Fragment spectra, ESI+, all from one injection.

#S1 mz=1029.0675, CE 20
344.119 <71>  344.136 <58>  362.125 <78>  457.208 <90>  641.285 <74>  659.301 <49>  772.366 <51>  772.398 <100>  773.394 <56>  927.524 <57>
Reads as multiply charged ion. This ion alone may not settle the call. (p = 0.90) The spectrum may be mixed. Retention time: 2.1 min.

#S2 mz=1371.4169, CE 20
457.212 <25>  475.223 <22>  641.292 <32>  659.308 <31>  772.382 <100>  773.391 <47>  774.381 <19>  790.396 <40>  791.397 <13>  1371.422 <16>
Reads as multiply charged ion. This ion alone may not settle the call. (p = 0.90) The spectrum may be mixed. Retention time: 2.1 min.

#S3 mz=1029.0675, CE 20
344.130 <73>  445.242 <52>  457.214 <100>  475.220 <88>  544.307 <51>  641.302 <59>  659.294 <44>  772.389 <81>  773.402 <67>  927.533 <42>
Reads as multiply charged ion. This ion alone may not settle the call. (p = 0.90) The spectrum may be mixed. Retention time: 2.1 min.

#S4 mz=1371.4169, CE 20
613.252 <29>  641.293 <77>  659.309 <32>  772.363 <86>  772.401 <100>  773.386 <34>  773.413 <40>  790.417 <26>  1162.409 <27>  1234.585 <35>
Reads as multiply charged ion. This ion alone may not settle the call. (p = 0.90) The spectrum may be mixed. Retention time: 2.2 min.

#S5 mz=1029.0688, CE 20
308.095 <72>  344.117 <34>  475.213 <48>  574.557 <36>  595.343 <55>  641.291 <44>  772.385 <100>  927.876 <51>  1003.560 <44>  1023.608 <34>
Reads as multiply charged ion. This ion alone may not settle the call. (p = 0.90) The spectrum may be mixed. Retention time: 2.2 min.

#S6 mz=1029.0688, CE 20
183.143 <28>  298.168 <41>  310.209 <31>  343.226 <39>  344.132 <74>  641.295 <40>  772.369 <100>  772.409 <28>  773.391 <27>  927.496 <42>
Reads as multiply charged ion. This ion alone may not settle the call. (p = 0.90) The spectrum may be mixed. Retention time: 2.2 min.

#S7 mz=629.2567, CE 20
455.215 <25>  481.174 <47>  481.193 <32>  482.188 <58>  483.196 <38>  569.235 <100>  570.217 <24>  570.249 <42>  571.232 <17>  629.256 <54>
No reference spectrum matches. No formula scored well. Mass differences fit C2H4O2 to 569.235, C6H10O4 to 483.196. Retention time: 2.2 min.

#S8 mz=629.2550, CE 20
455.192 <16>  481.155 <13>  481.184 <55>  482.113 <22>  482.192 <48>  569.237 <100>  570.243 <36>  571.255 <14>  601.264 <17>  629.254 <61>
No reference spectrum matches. No formula scored well. Mass differences fit CO to 601.264, C2H4O2 to 569.237. Retention time: 2.2 min.

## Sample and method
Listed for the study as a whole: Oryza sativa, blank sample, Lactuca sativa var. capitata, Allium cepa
Acquired on: Waters Xevo G2 Q-Tof
Sample metadata: tissue: leaf, stem; growth med: soil (promix and vermiculite); organism: Cucumis sativus; cultivar: Kyoshizuku
Study: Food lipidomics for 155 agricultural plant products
